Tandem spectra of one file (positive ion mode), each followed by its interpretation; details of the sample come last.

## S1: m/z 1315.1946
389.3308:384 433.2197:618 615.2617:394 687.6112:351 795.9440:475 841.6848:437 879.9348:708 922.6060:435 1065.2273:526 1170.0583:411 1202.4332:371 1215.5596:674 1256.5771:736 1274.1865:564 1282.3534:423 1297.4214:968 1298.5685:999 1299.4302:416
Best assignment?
Ion formula probably C90H156NO4+. This ion alone may not settle the call. Retention time: 4316 s.

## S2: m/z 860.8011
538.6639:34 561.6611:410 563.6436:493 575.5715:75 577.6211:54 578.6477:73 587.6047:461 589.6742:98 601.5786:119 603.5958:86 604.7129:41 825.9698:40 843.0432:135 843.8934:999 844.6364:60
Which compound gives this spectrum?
Ion formula probably C55H106NO5+. This scan alone may not settle the call. Retention time: 4276 s.

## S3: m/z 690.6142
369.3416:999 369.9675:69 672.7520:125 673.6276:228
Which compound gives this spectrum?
Ion formula probably C47H80NO2+. Retention time: 4272 s.

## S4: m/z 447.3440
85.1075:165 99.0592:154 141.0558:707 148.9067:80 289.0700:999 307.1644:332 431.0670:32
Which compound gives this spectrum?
Ion formula probably C28H47O4+. This scan alone may not settle the call. Much of the strong signal is not assigned to this ion. Retention time: 4281 s.

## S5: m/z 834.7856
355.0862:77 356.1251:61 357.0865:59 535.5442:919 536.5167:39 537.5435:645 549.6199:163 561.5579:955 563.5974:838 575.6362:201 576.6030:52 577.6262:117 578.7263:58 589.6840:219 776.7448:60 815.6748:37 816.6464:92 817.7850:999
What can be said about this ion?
Ion formula probably C53H104NO5+. Retention time: 4273 s.
Candidates for C53H103NO5 [M+H]+, with the chance of each: CCCCCCCCCCCCCCCCCCCC=CC(O)C(CO)NC(=O)CCCCCCCCCCCOC(=O)CCCCCCCCCCCCCCCC: 4%; CCCCCCCCCCCCCCCCCCC=CC(O)C(CO)NC(=O)CCCCCCCCCCCCOC(=O)CCCCCCCCCCCCCCCC: 4%; CCCCCCCCCCCCCCCCCCCCCC=CC(O)C(CO)NC(=O)CCCCCCCCCCCOC(=O)CCCCCCCCCCCCCC: 3%; CCCCCCCCCCCCCCCCCCCC=CC(O)C(CO)NC(=O)CCCCCCCCCCCCOC(=O)CCCCCCCCCCCCCCC: 3%; other: 86%
Fragment ions: 535.5442 = C36H71O2+; 561.5579 = C38H73O2+; 576.6030 = C39H78NO+; 577.6262 = C40H81O+; 776.7448 = C50H98NO4+ (loss of C3H6O)

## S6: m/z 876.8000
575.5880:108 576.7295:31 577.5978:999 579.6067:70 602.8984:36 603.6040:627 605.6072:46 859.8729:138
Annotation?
Ion formula probably C55H106NO6+. This scan alone may not settle the call. Retention time: 4309 s.

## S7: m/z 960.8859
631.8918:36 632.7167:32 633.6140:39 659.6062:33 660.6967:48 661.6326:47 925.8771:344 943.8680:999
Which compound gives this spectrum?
Ion formula probably C61H118NO6+. This scan alone may not settle the call. Retention time: 4300 s.
Fragment ions: 660.6967 = C45H90NO+; 925.8771 = C61H115NO4+•; 943.8680 = C61H115O6+ (loss of NH3)

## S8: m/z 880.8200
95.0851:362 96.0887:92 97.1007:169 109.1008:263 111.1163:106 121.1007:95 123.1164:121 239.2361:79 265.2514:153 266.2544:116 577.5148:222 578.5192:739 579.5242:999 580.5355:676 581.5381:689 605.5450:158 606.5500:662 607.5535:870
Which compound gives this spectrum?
Low-mass fragments fit 123.1164 C9H15+, 121.1007 C9H13+, 111.1163 C8H15+, 109.1008 C8H13+, 97.1007 C7H13+, 95.0851 C7H11+. No formula scored well. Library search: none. Retention time: 4295 s.

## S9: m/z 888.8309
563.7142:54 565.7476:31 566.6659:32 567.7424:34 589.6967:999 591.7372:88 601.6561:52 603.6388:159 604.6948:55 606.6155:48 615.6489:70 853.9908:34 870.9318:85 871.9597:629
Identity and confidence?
Ion formula probably C57H110NO5+. This scan alone may not settle the call. Retention time: 4316 s.

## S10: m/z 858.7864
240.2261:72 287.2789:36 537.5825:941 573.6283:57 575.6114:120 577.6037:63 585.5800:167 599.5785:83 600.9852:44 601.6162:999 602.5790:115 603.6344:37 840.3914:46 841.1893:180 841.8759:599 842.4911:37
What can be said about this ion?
Ion formula probably C55H104NO5+. Retention time: 4267 s.
Fragment ions: 573.6283 = C41H81+; 575.6114 = C40H79O+; 585.5800 = C37H77O4+

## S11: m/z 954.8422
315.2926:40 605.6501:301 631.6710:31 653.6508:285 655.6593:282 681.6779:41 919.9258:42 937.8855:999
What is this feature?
Ion formula probably C61H112NO6+. Much of the strong signal is not assigned to this ion. Retention time: 4271 s.

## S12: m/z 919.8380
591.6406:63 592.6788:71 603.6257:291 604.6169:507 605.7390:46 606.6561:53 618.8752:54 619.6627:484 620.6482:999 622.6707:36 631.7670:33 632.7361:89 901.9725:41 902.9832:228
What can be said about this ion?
Ion formula probably C57H111N2O6+. This ion alone may not settle the call. Retention time: 4295 s.

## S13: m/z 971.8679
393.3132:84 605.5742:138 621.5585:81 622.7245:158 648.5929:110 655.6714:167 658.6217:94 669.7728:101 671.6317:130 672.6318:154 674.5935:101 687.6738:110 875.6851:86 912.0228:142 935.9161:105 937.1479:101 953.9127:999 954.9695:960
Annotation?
Ion formula probably C61H115N2O6+. This ion alone may not settle the call. Retention time: 4296 s.

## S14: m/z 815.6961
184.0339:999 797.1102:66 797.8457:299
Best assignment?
Ion formula probably C47H96N2O6P+. Much of the strong signal is not assigned to this ion. Retention time: 4310 s.

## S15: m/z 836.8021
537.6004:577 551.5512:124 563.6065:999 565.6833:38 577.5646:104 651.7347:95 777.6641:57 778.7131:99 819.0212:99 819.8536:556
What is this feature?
Composition C53H106NO5+; not identified further. This scan alone may not settle the call. Much of the strong signal is not assigned to this ion. Retention time: 4313 s.

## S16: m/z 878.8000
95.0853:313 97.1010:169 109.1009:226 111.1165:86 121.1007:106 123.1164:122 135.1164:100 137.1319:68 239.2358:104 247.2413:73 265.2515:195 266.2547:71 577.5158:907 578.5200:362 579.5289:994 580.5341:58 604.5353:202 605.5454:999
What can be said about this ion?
Ion formula probably C55H106NO6+. Retention time: 4270 s.

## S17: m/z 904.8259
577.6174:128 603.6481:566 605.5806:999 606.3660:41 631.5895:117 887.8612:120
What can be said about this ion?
Composition C57H110NO6+; not identified further. This scan alone may not settle the call. Much of the strong signal is not assigned to this ion. Retention time: 4281 s.

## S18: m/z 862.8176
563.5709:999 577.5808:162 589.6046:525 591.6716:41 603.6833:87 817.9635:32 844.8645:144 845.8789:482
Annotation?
Ion formula probably C55H108NO5+. This scan alone may not settle the call. Retention time: 4312 s.

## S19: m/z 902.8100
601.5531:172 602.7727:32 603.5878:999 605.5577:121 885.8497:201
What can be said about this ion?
Ion formula probably C57H108NO6+. This scan alone may not settle the call. Retention time: 4297 s.

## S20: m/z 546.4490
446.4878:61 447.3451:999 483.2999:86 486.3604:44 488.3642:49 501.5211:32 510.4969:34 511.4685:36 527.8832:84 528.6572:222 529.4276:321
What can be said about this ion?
Ion formula probably C34H60NO4+. Retention time: 4310 s.
Fragment ions: 447.3451 = C28H47O4+ (loss of C6H13N)

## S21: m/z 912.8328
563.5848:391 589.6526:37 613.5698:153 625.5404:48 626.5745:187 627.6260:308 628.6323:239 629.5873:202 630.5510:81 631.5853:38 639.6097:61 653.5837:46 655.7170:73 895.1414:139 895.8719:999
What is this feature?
Ion formula probably C59H110NO5+. This scan alone may not settle the call. Retention time: 4303 s.

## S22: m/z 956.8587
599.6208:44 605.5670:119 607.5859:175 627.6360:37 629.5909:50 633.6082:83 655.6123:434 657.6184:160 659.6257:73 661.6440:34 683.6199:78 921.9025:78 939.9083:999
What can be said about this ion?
Ion formula probably C61H114NO6+. Much of the strong signal is not assigned to this ion. Retention time: 4312 s.

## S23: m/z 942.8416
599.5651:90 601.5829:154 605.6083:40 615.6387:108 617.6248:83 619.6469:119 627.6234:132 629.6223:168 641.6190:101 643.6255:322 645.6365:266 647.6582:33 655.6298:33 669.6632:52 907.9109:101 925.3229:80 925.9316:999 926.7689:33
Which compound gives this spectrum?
Ion formula probably C60H112NO6+. Retention time: 4280 s.

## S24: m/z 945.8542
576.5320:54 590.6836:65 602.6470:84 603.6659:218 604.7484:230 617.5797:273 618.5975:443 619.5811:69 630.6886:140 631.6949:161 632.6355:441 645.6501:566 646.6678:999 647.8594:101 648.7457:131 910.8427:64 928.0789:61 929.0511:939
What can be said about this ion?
Ion formula probably C59H113N2O6+. This ion alone may not settle the call. Retention time: 4302 s.
Fragment ions: 576.5320 = C37H70NO3+; 617.5797 = C36H77N2O5+; 630.6886 = C44H88N+; 645.6501 = C44H85O2+

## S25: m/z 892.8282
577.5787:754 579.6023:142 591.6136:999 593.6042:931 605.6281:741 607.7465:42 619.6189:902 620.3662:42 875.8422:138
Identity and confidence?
Ion formula probably C56H110NO6+. Retention time: 4308 s.

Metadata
Organism: Mus musculus
Instrument: LTQ Orbitrap Velos
Time: 1 days
Material: lung
Method: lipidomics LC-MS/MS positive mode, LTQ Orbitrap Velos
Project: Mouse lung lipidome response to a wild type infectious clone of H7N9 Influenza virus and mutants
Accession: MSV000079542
